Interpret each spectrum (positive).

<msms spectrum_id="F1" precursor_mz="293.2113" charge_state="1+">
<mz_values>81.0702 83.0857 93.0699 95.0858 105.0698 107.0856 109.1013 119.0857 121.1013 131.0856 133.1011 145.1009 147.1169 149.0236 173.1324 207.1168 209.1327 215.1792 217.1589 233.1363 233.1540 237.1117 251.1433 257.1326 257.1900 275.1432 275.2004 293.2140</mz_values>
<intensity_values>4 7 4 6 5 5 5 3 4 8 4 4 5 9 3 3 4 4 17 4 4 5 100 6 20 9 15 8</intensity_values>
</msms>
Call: C18H29O3+; most likely C18H28O3 as [M+H]+. No structure assigned. Some main peaks are unassigned, so the spectrum may be mixed. It comes off at 598 s.

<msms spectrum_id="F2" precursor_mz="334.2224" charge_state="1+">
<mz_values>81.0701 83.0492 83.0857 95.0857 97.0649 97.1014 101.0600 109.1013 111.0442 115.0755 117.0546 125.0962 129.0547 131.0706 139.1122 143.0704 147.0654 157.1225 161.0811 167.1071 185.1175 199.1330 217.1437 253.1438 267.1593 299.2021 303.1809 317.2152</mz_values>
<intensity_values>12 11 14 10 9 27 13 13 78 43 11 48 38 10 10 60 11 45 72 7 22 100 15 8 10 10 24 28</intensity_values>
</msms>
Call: C16H32NO6+; most likely C16H28O6 as [M+NH4]+. No structure assigned. It comes off at 600 s.
Fragment ions: 303.1809: C15H27O6+ loss of CH5N | 267.1593: C15H23O4+ loss of CH9NO2 | 253.1438: C14H21O4+ loss of C2H11NO2 | 217.1437: C11H21O4+ loss of C5H11NO2 | 199.1330: C11H19O3+ loss of C5H13NO3 | 185.1175: C10H17O3+ loss of C6H15NO3 | 167.1071: C10H15O2+ loss of C6H17NO4 | 161.0811: C7H13O4+ loss of C9H19NO2 | 157.1225: C9H17O2+ loss of C7H15NO4 | 147.0654: C6H11O4+ loss of C10H21NO2 | 143.0704: C7H11O3+ loss of C9H21NO3 | 139.1122: C9H15O+ loss of C7H17NO5 | 131.0706: C6H11O3+ | 129.0547: C6H9O3+ | 125.0962: C8H13O+ | 117.0546: C5H9O3+ | 115.0755: C6H11O2+ | 111.0442: C6H7O2+ | 109.1013: C8H13+ | 101.0600: C5H9O2+ | 97.1014: C7H13+ | 97.0649: C6H9O+ | 95.0857: C7H11+ | 83.0857: C6H11+ | 83.0492: C5H7O+ | 81.0701: C6H9+

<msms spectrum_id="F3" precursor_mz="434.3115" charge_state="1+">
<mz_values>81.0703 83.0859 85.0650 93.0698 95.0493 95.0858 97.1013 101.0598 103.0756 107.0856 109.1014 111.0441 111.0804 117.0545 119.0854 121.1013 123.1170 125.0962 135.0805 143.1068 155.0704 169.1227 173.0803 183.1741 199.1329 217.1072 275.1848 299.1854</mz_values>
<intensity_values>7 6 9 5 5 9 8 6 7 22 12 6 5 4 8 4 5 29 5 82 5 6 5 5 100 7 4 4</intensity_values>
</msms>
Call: C22H44NO7+; most likely C22H40O7 as [M+NH4]+. No structure assigned. It comes off at 597 s.
Fragment ions: 275.1848: C14H27O5+ loss of C8H17NO2 | 217.1072: C10H17O5+ | 199.1329: C11H19O3+ | 183.1741: C12H23O+ | 173.0803: C8H13O4+ | 169.1227: C10H17O2+ | 155.0704: C8H11O3+ | 143.1068: C8H15O2+ | 135.0805: C9H11O+ | 125.0962: C8H13O+ | 123.1170: C9H15+ | 121.1013: C9H13+ | 119.0854: C9H11+ | 111.0804: C7H11O+ | 111.0441: C6H7O2+ | 109.1014: C8H13+ | 107.0856: C8H11+ | 103.0756: C5H11O2+ | 101.0598: C5H9O2+ | 97.1013: C7H13+ | 95.0858: C7H11+ | 95.0493: C6H7O+ | 93.0698: C7H9+ | 85.0650: C5H9O+ | 83.0859: C6H11+ | 81.0703: C6H9+

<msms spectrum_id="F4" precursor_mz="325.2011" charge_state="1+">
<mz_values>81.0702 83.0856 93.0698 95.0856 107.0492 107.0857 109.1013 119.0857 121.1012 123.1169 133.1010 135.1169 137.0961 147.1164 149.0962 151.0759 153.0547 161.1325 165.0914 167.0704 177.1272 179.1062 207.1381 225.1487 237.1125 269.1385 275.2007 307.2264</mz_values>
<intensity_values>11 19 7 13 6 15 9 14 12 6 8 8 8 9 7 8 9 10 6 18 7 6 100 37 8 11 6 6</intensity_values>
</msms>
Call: C18H29O5+; most likely C18H28O5 as [M+H]+. No structure assigned. It comes off at 597 s.
Fragment ions: 269.1385: C14H21O5+ loss of C4H8 | 237.1125: C13H17O4+ loss of C5H12O | 225.1487: C13H21O3+ loss of C5H8O2 | 207.1381: C13H19O2+ loss of C5H10O3 | 179.1062: C11H15O2+ loss of C7H14O3 | 177.1272: C12H17O+ loss of C6H12O4 | 167.0704: C9H11O3+ loss of C9H18O2 | 165.0914: C10H13O2+ loss of C8H16O3 | 161.1325: C12H17+ loss of C6H12O5 | 153.0547: C8H9O3+ loss of C10H20O2 | 151.0759: C9H11O2+ loss of C9H18O3 | 149.0962: C10H13O+ loss of C8H16O4 | 147.1164: C11H15+ loss of C7H14O5 | 137.0961: C9H13O+ loss of C9H16O4 | 135.1169: C10H15+ loss of C8H14O5 | 133.1010: C10H13+ loss of C8H16O5 | 123.1169: C9H15+ | 121.1012: C9H13+ | 119.0857: C9H11+ | 109.1013: C8H13+ | 107.0857: C8H11+ | 107.0492: C7H7O+ | 95.0856: C7H11+ | 93.0698: C7H9+ | 83.0856: C6H11+ | 81.0702: C6H9+

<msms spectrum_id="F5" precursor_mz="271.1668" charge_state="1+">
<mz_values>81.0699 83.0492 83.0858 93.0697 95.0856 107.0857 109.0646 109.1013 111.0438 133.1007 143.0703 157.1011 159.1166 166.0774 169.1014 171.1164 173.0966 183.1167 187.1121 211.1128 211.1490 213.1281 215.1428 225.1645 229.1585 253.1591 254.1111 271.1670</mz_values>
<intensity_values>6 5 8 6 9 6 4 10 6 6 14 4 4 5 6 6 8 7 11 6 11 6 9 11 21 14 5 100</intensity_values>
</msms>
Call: C16H24NaO2+; most likely C16H24O2 as [M+Na]+. No structure assigned. This scan alone may not settle the call. It comes off at 601 s.
Fragment ions: 271.1670: C16H24NaO2+ (precursor) | 229.1585: C16H21O+ loss of H3NaO | 215.1428: C15H19O+ loss of CH5NaO | 211.1490: C16H19+ loss of H5NaO2 | 187.1121: C13H15O+ loss of C3H9NaO | 183.1167: C14H15+ loss of C2H9NaO2 | 173.0966: C12H13O+ loss of C4H11NaO | 171.1164: C13H15+ loss of C3H9NaO2 | 169.1014: C13H13+ loss of C3H11NaO2 | 159.1166: C12H15+ loss of C4H9NaO2 | 157.1011: C12H13+ loss of C4H11NaO2 | 133.1007: C10H13+ loss of C6H11NaO2 | 111.0438: C6H7O2+ loss of C10H17Na | 109.1013: C8H13+ loss of C8H11NaO2 | 109.0646: C7H9O+ loss of C9H15NaO | 107.0857: C8H11+ loss of C8H13NaO2 | 95.0856: C7H11+ loss of C9H13NaO2 | 93.0697: C7H9+ loss of C9H15NaO2 | 83.0858: C6H11+ loss of C10H13NaO2 | 83.0492: C5H7O+ loss of C11H17NaO | 81.0699: C6H9+ loss of C10H15NaO2

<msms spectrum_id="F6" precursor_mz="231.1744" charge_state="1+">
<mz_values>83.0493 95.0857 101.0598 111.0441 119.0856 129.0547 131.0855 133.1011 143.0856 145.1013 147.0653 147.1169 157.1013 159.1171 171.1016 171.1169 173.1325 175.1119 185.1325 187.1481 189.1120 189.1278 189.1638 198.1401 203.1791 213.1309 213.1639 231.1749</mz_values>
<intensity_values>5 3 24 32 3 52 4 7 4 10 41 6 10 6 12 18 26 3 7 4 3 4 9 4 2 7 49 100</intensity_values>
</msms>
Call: Tentative composition C16H23O+. It comes off at 600 s.

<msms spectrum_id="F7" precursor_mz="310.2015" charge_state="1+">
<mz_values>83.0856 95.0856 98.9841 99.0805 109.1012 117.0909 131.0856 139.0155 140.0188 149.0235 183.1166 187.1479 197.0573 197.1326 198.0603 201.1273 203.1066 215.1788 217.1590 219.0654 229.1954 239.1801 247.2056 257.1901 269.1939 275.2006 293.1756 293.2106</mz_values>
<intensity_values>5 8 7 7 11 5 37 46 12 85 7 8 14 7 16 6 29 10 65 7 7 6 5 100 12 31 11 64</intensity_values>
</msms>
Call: C17H28NO4+; most likely C17H24O4 as [M+NH4]+. No structure assigned. Some main peaks are unassigned, so the spectrum may be mixed. It comes off at 597 s.

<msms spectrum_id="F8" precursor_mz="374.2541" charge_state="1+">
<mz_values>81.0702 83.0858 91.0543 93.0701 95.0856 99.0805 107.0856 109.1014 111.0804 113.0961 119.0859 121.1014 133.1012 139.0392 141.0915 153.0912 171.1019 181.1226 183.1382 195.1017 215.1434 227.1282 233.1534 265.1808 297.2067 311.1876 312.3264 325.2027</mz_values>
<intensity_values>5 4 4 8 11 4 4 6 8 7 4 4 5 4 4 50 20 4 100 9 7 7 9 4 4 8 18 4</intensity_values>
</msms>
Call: C19H36NO6+; most likely C19H32O6 as [M+NH4]+. No structure assigned. It comes off at 599 s.
Fragment ions: 297.2067: C17H29O4+ loss of C2H7NO2 | 227.1282: C12H19O4+ loss of C7H17NO2 | 195.1017: C11H15O3+ loss of C8H21NO3 | 183.1382: C11H19O2+ loss of C8H17NO4 | 181.1226: C11H17O2+ loss of C8H19NO4 | 171.1019: C9H15O3+ | 153.0912: C9H13O2+ | 141.0915: C8H13O2+ | 133.1012: C10H13+ | 121.1014: C9H13+ | 113.0961: C7H13O+ | 111.0804: C7H11O+ | 109.1014: C8H13+ | 107.0856: C8H11+ | 99.0805: C6H11O+ | 95.0856: C7H11+ | 93.0701: C7H9+ | 83.0858: C6H11+ | 81.0702: C6H9+

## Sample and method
Source given for the study: environmental samples
Mass spectrometer: Q Exactive
Study design: Environmental dissolved organic matter (DOM) samples were collected from coral reefs in Mo'orea, Polynesia in 2021, apparently in a diel sampling design.
Sample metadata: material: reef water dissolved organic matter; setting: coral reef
Title: Moorea2021 Diel PearlJam Recharge
